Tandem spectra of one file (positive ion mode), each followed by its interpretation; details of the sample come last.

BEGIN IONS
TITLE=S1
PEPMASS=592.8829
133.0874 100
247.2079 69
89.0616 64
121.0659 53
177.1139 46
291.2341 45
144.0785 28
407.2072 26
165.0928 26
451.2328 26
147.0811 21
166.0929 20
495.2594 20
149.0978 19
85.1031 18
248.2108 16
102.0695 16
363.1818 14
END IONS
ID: By mass alone: 89.0616 C4H9O2+, 85.1031 C6H13+. RT 7.0 min.

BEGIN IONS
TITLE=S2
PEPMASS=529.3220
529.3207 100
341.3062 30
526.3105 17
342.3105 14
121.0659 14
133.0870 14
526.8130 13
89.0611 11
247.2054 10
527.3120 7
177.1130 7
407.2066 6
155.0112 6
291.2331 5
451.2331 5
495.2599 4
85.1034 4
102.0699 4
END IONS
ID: By mass alone: 89.0611 C4H9O2+. RT 7.1 min.

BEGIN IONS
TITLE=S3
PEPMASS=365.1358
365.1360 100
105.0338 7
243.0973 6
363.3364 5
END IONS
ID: Ion formula probably C20H22NaO5+. This scan alone may not settle the call. RT 7.1 min.

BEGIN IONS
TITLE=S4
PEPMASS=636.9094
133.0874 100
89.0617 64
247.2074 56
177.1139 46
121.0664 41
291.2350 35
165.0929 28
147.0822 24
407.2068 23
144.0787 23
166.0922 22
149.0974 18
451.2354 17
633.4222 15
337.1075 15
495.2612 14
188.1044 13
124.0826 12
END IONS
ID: By mass alone: 89.0617 C4H9O2+. RT 7.0 min.

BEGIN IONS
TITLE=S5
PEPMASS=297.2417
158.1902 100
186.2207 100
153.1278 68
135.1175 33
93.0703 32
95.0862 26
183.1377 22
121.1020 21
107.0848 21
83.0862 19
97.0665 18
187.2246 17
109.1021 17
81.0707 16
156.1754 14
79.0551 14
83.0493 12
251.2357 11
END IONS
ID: Ion formula C18H33O3+; adduct and structure open. RT 7.1 min.
Annotated peaks: 79.0551 C6H7+; 81.0707 C6H9+; 83.0493 C5H7O+; 83.0862 C6H11+; 93.0703 C7H9+; 95.0862 C7H11+; 97.0665 C6H9O+; 107.0848 C8H11+; 109.1021 C8H13+; 121.1020 C9H13+; 135.1175 C10H15+; 153.1278 C10H17O+; 183.1377 C11H19O2+; 251.2357 C17H31O+

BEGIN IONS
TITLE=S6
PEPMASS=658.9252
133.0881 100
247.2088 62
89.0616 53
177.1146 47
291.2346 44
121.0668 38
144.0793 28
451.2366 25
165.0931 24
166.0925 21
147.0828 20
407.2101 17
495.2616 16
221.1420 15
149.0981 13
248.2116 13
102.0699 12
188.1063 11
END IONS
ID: By mass alone: 89.0616 C4H9O2+. RT 7.0 min.

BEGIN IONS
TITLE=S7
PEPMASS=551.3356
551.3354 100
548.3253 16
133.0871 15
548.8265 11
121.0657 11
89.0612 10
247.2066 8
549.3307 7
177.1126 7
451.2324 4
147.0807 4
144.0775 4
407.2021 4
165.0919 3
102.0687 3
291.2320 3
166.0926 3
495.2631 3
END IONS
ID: By mass alone: 89.0612 C4H9O2+. RT 7.1 min.

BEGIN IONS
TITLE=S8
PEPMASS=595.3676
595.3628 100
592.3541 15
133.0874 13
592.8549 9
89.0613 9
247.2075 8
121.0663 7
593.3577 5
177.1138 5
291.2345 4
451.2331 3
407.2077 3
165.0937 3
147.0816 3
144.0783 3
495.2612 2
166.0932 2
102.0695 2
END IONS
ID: By mass alone: 89.0613 C4H9O2+. RT 7.0 min.

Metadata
Organism or sample type: Homo sapiens
Instrument: maXis
Study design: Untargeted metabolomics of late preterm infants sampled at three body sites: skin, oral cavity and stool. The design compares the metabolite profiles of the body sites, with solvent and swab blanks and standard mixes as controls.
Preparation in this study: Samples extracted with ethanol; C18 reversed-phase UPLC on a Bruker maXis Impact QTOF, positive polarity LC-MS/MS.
Clinical group: healthy late preterm infant
Material: feces
Method: C18 RP-UPLC maXis Impact positive mode
